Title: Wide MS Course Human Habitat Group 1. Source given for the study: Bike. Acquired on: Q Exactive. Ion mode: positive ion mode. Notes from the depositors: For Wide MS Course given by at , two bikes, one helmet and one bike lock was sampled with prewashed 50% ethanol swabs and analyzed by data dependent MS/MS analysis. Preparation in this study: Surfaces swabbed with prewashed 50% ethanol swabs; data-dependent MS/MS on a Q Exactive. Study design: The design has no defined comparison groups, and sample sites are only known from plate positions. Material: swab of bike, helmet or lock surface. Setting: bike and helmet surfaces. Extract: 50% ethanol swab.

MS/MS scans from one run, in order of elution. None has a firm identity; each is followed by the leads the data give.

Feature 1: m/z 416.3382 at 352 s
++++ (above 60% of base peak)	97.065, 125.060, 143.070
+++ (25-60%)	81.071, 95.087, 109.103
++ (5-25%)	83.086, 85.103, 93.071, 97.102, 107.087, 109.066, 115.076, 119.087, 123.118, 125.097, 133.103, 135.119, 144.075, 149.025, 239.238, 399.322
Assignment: Fragments with one fitting formula: 143.070 C7H11O3+, 125.060 C7H9O2+, 97.065 C6H9O+, 83.086 C6H11+. Formula candidates: C23H46NO5+ (score 0.15, explains 36%).

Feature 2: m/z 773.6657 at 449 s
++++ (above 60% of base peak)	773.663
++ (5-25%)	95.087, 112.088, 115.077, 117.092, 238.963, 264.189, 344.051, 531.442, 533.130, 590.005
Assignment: Best ion formula, uncertain: C49H89O6+.

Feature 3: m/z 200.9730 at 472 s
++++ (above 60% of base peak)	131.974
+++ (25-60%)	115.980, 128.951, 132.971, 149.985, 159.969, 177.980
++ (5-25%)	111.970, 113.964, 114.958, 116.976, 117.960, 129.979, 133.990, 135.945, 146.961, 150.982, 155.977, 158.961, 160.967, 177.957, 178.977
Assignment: Reads as iron adduct ion (FeC5H7NO4+). Estimated probability 0.97.
